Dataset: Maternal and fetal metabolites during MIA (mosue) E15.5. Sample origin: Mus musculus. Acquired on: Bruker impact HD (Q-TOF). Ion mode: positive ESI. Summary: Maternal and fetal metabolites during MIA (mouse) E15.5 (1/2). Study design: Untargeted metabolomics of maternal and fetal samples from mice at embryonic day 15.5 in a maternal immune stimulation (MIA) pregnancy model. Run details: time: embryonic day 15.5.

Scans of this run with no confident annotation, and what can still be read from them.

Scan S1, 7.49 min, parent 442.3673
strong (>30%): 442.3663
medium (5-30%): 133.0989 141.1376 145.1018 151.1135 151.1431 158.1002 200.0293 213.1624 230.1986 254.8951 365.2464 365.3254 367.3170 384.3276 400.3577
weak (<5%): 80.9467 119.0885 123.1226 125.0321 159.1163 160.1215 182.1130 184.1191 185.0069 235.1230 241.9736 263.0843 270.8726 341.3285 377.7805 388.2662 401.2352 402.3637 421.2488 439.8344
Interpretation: Ion formula probably C29H48NO2+.

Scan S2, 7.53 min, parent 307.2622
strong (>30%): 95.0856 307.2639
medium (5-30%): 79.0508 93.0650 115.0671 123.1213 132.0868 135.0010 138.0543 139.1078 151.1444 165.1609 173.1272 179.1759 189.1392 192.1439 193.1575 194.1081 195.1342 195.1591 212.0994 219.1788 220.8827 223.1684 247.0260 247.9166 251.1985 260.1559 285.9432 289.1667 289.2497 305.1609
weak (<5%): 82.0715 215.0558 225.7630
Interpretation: Precursor loses H2O to 289.2497, C4H8 to 251.1985. Fragments with one fitting formula: 95.0856 C7H11+.

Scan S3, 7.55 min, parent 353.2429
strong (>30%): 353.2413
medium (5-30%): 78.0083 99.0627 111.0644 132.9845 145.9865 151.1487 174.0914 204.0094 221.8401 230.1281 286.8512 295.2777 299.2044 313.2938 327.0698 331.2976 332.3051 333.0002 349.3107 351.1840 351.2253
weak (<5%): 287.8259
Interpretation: The ion is C22H34NaO2+. This ion alone may not settle the call.

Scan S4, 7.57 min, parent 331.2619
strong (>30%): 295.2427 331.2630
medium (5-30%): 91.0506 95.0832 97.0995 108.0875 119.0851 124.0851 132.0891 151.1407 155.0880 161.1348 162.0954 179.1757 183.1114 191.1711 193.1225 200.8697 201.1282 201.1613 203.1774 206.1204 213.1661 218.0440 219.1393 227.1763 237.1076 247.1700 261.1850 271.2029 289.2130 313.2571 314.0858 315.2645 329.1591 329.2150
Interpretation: The ion is C22H35O2+.

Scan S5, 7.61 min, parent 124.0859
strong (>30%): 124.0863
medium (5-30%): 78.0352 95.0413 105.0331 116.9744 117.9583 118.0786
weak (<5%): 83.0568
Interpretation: Ion formula probably C6H10N3+. This scan alone may not settle the call.

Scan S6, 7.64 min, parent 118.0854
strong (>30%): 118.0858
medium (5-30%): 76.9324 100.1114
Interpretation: Ion formula probably C5H12NO2+. This scan alone may not settle the call.

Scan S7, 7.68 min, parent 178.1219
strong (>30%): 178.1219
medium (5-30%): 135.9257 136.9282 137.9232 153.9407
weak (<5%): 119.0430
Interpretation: The ion is C11H16NO+. This scan alone may not settle the call.

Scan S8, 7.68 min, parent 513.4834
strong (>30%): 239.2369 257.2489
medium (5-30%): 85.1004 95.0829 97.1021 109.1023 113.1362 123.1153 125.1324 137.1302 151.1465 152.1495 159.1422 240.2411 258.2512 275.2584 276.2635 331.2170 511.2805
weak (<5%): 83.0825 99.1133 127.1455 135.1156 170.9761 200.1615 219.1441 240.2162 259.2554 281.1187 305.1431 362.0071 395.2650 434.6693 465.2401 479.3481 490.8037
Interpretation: The ion is C32H65O4+. This scan alone may not settle the call.
Peak formulas, by exact mass: 275.2584: C16H35O3+; 239.2369: C16H31O+; 151.1465: C11H19+; 125.1324: C9H17+; 123.1153: C9H15+; 85.1004: C6H13+

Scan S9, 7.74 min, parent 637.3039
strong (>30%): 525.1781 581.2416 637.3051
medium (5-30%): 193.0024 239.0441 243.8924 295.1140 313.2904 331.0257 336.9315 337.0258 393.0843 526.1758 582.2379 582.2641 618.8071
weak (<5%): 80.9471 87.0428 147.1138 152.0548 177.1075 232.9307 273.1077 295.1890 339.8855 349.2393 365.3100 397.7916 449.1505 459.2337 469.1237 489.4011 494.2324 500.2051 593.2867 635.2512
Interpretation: Precursor loses C4H8 to 581.2416. Fragments with one fitting formula: 87.0428 C4H7O2+.

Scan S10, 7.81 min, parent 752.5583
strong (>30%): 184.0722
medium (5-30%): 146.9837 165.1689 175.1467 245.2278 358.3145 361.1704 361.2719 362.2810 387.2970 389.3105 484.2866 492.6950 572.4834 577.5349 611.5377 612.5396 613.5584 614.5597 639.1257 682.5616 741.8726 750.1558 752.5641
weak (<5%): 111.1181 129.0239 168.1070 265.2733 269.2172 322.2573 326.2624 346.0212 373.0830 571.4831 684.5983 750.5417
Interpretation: Ion formula probably C43H79NO7P+. Likely class: Glycerophospholipids.
Peak formulas, by exact mass: 611.5377: C41H71O3+; 577.5349: C41H69O+; 361.2719: C23H37O3+; 184.0722: C5H15NO4P+; 175.1467: C13H19+; 146.9837: C4H4O4P+

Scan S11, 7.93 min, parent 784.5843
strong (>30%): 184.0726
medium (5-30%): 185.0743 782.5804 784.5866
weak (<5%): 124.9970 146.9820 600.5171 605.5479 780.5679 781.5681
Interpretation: Ion C44H83NO8P+, likely [M+H]+ of C44H82NO8P; structure open. Likely class: Glycerophospholipids.
Peak formulas, by exact mass: 784.5866: C44H83NO8P+ (precursor); 184.0726: C5H15NO4P+

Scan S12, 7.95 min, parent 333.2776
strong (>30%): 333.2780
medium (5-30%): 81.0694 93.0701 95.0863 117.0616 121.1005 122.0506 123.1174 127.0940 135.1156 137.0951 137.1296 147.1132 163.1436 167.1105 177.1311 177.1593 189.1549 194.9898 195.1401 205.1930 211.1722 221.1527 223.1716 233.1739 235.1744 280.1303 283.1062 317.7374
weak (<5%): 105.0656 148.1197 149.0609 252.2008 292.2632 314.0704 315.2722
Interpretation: A weak lead: FA 22:4, C22H36O2, [M+H]+.

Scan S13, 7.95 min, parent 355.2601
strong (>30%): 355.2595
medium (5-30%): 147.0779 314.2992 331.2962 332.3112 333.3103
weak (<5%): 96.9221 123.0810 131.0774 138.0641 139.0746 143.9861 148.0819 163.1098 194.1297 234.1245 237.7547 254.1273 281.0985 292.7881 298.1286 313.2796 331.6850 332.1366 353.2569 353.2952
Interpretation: Ion formula probably C22H36NaO2+. This ion alone may not settle the call.

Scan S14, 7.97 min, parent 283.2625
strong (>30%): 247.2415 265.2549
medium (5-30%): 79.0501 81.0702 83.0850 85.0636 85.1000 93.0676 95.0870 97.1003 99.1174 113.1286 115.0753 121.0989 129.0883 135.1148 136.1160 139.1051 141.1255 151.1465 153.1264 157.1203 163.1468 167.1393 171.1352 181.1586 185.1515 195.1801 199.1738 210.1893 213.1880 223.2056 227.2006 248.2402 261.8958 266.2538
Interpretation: The ion is C18H35O2+.

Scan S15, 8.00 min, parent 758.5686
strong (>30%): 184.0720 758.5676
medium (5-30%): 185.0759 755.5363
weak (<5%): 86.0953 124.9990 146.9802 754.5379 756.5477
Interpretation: A weak lead: PC 34:2, C42H80NO8P, [M+H]+.
Peak formulas, by exact mass: 758.5676: C42H81NO8P+ (precursor); 184.0720: C5H15NO4P+; 124.9990: C2H6O4P+

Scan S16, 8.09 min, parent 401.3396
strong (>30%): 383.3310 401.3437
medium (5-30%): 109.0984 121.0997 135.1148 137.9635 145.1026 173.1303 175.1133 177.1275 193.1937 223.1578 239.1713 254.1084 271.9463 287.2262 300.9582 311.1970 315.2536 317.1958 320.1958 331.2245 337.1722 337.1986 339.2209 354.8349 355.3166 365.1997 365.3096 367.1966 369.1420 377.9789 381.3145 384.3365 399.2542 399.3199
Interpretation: Candidate ion formulas, none certain: C27H45O2+ (score 0.89, explains 32%). If C27H45O2+: peaks explained: 383.3310 C27H43O+, 193.1937 C14H25+, 177.1275 C12H17O+, 121.0997 C9H13+.
